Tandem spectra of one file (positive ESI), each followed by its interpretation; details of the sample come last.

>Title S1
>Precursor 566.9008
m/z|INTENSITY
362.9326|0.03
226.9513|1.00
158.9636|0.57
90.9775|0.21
Reads as inorganic or metal-containing ion. tR 12.1 min.

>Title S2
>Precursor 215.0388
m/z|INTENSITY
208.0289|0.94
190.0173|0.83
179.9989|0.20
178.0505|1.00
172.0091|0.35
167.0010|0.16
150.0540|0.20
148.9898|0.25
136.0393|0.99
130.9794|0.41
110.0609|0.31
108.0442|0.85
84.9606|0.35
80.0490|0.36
Reads as calcium adduct ion (CaC8H14NOCl+). tR 1.8 min.

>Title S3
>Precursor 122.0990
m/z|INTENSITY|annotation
122.0967|0.75|C8H12N+ (precursor)
120.0818|0.46|
107.0723|0.45|
106.0650|1.00|C7H8N+ (loss of CH4)
105.0455|0.11|
95.0490|0.19|
94.0643|0.07|C6H8N+ (loss of C2H4)
93.0696|0.05|C7H9+ (loss of CH3N)
92.0481|0.13|C6H6N+ (loss of C2H6)
91.0444|0.05|
80.0531|0.09|
79.0545|0.68|C6H7+ (loss of C2H5N)
77.0397|0.29|C6H5+ (loss of C2H7N)
62.9287|0.07|
C8H12N+; most likely C8H11N as [M+H]+. No structure assigned. tR 12.1 min.
Candidates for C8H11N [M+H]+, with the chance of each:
  2,4,6-Trimethylpyridine, Cc1cc(C)nc(C)c1: 0.25
  2,4-Dimethylaniline, Cc1ccc(N)c(C)c1: 0.07
  N,N-Dimethylaniline, CN(C)c1ccccc1: 0.04
  not listed: 0.64

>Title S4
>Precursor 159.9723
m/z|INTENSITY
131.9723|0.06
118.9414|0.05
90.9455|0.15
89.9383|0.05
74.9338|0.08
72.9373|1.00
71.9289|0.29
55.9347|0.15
Reads as inorganic or metal-containing ion. tR 12.4 min.

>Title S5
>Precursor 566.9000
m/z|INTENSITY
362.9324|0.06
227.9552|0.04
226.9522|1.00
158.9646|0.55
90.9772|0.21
Reads as inorganic or metal-containing ion. tR 12.1 min.

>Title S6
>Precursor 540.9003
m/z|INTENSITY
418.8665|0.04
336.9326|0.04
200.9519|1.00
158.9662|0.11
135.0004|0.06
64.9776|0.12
Reads as inorganic or metal-containing ion. tR 12.1 min.

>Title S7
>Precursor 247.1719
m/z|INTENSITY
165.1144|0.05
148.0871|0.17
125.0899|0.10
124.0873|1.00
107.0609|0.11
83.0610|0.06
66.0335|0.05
Best ion formula, uncertain: C16H23O2+. tR 12.1 min.

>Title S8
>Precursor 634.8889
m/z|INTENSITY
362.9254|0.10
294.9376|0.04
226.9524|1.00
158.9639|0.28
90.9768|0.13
Reads as inorganic or metal-containing ion. tR 12.2 min.

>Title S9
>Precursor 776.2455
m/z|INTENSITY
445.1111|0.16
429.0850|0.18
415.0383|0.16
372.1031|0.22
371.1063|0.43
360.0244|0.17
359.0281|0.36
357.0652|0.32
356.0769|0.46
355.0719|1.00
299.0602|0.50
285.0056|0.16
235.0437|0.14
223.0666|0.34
Reads as siloxane background ion. tR 10.0 min.

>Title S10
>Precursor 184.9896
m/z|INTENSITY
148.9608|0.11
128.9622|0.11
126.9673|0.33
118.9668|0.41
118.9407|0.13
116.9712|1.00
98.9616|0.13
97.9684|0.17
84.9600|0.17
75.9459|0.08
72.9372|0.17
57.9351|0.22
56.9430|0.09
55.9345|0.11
Reads as inorganic or metal-containing ion. tR 12.2 min.

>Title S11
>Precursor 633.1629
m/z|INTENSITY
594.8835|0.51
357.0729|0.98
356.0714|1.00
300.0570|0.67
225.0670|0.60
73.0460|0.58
Reads as siloxane background ion. A better scan would help confirm this. tR 9.0 min.

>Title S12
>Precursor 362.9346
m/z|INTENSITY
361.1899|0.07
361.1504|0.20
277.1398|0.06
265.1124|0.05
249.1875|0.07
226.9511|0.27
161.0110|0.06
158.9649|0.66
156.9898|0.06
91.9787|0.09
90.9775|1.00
Reads as inorganic or metal-containing ion. tR 11.9 min.

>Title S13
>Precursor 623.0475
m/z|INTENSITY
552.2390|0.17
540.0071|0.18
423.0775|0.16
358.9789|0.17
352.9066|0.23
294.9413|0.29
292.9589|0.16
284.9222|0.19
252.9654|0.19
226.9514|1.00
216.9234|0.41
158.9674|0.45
Reads as inorganic or metal-containing ion. A better scan would help confirm this. tR 11.6 min.

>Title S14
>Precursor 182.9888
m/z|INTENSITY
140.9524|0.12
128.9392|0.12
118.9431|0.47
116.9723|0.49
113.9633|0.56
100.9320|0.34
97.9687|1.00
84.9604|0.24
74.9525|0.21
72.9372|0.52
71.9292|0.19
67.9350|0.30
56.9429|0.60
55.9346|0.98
Reads as inorganic or metal-containing ion. tR 12.3 min.

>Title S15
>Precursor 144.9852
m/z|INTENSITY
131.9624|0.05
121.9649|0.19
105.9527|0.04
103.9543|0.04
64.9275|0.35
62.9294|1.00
Reads as inorganic or metal-containing ion. tR 12.1 min.

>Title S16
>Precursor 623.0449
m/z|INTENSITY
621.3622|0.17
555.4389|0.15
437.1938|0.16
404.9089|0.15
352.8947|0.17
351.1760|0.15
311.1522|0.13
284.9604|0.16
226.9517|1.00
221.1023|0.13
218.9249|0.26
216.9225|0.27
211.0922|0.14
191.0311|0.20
Reads as inorganic or metal-containing ion. A better scan would help confirm this. tR 11.7 min.

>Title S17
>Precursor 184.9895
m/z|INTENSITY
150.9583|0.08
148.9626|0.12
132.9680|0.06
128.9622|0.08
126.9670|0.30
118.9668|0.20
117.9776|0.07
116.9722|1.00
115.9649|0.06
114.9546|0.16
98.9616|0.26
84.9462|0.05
Reads as inorganic or metal-containing ion. tR 10.7 min.

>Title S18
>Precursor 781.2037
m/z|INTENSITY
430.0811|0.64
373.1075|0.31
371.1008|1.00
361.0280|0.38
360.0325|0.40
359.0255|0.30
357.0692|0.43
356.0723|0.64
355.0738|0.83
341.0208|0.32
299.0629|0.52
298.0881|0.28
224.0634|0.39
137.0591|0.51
Reads as siloxane background ion. A better scan would help confirm this. tR 10.0 min.

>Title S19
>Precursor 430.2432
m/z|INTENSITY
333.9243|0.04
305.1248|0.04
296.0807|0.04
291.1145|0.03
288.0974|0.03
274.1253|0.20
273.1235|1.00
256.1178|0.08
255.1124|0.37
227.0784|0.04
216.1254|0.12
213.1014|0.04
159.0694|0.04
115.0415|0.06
Best ion formula, uncertain: C21H36NO8+. A better scan would help confirm this. Some main peaks are unassigned, so the spectrum may be mixed. tR 3.4 min.

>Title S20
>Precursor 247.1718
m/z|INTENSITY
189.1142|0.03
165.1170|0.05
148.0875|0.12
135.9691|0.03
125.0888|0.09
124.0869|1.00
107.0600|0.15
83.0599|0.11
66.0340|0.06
Best ion formula, uncertain: C16H23O2+. tR 11.8 min.

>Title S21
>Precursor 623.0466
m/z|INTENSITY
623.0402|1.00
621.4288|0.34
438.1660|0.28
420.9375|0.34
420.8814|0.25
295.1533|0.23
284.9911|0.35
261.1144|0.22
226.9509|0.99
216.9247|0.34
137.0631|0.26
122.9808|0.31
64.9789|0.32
Reads as inorganic or metal-containing ion. A better scan would help confirm this. tR 11.7 min.

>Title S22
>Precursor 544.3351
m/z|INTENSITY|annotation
528.1003|0.13|
511.0933|0.08|
510.1009|0.09|
492.0816|0.10|
490.2893|0.07|C31H40NO4+ (loss of 3 H2O)
485.2262|0.06|
383.2008|0.07|C20H31O7+
337.2478|0.06|C24H33O+
319.2386|0.06|C24H31+
290.1406|0.07|
236.0887|0.07|C12H14NO4+
199.1476|0.07|C15H19+
163.1165|0.06|
162.1124|1.00|C7H16NO3+
C31H46NO7+; most likely C31H45NO7 as [M+H]+. No structure assigned. A better scan would help confirm this. tR 5.4 min.
Candidates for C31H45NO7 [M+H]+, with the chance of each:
  CC(CCC(=O)Nc1ccc(O)c(C(=O)O)c1)C1CCC2C3C(O)CC4CC(O)CCC4(C)C3CC(O)C12C (in silico): 0.13
  not listed: 0.87

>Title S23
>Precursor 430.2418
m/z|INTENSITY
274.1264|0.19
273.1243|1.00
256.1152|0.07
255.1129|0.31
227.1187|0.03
C23H32N3O5+; most likely C23H31N3O5 as [M+H]+. No structure assigned. tR 3.4 min.

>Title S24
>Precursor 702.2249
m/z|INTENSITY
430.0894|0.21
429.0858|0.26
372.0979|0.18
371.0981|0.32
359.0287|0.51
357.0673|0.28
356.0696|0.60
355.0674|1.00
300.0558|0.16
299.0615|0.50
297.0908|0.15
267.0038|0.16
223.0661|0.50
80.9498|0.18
Reads as siloxane background ion. tR 9.5 min.

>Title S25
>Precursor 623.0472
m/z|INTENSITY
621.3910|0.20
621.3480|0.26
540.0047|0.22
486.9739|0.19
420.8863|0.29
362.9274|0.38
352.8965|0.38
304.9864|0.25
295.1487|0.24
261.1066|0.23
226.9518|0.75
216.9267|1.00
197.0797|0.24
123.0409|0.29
Reads as inorganic or metal-containing ion. A better scan would help confirm this. tR 11.7 min.

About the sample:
Species: Homo sapiens
Acquired on: maXis
Preparation in this study: Fecal extracts analysed by C18 reversed-phase UHPLC coupled to a high-resolution Q-Exactive mass spectrometer.
Material: feces
Clinical group: ulcerative colitis
Study: IBD Severity Part 2 Human Samples
